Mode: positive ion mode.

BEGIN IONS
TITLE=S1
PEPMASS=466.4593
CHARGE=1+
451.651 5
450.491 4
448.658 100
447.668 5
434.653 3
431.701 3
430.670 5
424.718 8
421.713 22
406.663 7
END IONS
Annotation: Ion formula probably C30H60NO2+. A better scan would help confirm this. It comes off at 54.8 min.

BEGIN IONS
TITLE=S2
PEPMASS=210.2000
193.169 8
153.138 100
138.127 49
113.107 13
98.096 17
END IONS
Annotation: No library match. No confident formula. It comes off at 54.9 min.

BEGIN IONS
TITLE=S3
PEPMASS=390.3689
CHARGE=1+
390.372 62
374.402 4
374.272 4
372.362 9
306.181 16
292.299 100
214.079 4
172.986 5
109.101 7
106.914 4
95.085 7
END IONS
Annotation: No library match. Candidate ion formulas, none certain: C26H48NO+, score 0.81. If right, neutral C26H47NO, [M+H]+. Under C26H48NO+: peaks explained: 372.362 C26H46N+, 292.299 C20H38N+, 109.101 C8H13+, 95.085 C7H11+. It comes off at 55.0 min.

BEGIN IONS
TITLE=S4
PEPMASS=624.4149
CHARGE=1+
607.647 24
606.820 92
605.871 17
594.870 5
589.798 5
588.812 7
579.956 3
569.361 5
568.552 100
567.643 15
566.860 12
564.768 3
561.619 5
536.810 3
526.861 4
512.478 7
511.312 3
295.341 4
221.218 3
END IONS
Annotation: Ion formula probably C38H59NO4P+. This ion alone may not settle the call. It comes off at 55.0 min.

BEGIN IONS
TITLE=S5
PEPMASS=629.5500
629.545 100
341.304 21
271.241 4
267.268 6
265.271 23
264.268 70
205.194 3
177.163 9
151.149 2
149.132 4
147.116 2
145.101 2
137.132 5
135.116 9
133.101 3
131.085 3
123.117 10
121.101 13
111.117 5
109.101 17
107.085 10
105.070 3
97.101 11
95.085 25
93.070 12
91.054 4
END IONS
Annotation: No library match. No confident formula. By mass alone: 135.116 C10H15+, 123.117 C9H15+, 121.101 C9H13+, 109.101 C8H13+, 107.085 C8H11+, 97.101 C7H13+, 95.085 C7H11+, 93.070 C7H9+. It comes off at 55.0 min.

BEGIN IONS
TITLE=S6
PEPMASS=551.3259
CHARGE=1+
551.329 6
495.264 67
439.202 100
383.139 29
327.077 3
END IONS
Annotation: [M+H]+ of C34H47O4P; a weak lead is bis(2,4-ditert-butylphenyl) phenyl phosphate, CC(C)(C)c1ccc(OP(=O)(Oc2ccccc2)Oc2ccc(C(C)(C)C)cc2C(C)(C)C)c(C(C)(C)C)c1 or something close to it. Confidence 0.52. It comes off at 55.1 min.
Chance of each structure for C34H47O4P [M+H]+: 0.34 bis(2,4-ditert-butylphenyl) phenyl phosphate, CC(C)(C)c1ccc(OP(=O)(Oc2ccccc2)Oc2ccc(C(C)(C)C)cc2C(C)(C)C)c(C(C)(C)C)c1 | 0.66 none of these

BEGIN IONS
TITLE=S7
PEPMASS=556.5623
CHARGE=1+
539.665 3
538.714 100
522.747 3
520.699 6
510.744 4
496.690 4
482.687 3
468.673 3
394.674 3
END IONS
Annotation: Ion formula probably C35H74NO3+. A better scan would help confirm this. Some main peaks are unassigned, so the spectrum may be mixed. It comes off at 55.2 min.

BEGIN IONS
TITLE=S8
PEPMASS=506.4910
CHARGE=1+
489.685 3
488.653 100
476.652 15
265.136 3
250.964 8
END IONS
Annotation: Composition C33H64NO2+; not identified further. A better scan would help confirm this. Some main peaks are unassigned, so the spectrum may be mixed. It comes off at 55.2 min.

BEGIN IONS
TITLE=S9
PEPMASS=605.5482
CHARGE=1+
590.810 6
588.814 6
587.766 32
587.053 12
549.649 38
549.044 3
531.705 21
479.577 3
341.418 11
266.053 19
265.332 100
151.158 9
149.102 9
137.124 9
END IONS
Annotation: Composition C39H73O4+; not identified further. A better scan would help confirm this. It comes off at 55.6 min.

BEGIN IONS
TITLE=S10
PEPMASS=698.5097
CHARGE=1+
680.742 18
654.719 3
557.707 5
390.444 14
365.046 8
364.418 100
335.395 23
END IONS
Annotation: Composition C39H73NO7P+; not identified further. A better scan would help confirm this. Some main peaks are unassigned, so the spectrum may be mixed. It comes off at 55.7 min.

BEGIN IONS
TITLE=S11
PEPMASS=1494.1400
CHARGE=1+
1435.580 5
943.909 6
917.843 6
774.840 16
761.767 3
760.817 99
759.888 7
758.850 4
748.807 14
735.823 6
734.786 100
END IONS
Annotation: Ion formula probably C80H164N2NaO16P2+. This ion alone may not settle the call. Some main peaks are unassigned, so the spectrum may be mixed. It comes off at 55.8 min.

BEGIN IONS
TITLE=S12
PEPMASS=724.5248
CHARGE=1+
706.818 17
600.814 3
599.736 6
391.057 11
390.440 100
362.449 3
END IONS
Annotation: Ion formula probably C41H75NO7P+. Some main peaks are unassigned, so the spectrum may be mixed. It comes off at 55.9 min.

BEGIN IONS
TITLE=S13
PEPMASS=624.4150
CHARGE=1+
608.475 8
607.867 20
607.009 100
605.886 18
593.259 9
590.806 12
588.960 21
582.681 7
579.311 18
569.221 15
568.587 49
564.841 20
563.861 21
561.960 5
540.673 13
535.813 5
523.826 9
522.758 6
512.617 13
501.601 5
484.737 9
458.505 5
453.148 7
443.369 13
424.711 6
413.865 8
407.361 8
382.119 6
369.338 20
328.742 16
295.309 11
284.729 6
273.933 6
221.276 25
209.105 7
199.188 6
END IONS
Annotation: Ion formula probably C38H59NO4P+. This ion alone may not settle the call. It comes off at 56.1 min.

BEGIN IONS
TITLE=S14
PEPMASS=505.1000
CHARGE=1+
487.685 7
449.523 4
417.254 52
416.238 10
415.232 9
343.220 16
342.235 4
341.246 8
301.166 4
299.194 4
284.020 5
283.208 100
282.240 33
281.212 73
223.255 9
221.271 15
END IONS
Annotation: Reads as siloxane background ion. A better scan would help confirm this. Confidence 0.93. It comes off at 56.2 min.

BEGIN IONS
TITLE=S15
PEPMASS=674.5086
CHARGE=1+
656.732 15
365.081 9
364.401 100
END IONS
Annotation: Ion formula probably C37H73NO7P+. Some main peaks are unassigned, so the spectrum may be mixed. It comes off at 56.4 min.

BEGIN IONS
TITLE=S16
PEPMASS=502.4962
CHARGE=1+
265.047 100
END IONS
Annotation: Composition C34H64NO+; not identified further. This ion alone may not settle the call. It comes off at 56.7 min.

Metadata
Organism or sample type: Homo sapiens
Acquired on: LTQ Orbitrap Velos
Study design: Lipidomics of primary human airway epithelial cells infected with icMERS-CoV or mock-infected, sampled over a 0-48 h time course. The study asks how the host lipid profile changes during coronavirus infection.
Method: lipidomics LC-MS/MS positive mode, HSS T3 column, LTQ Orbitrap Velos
Material: primary human airway epithelial cells
Time: 0 h
Treatment: mock infection
Title: Primary human airway epithelial cells lipidome response to an icMERS coronavirus MHAE003
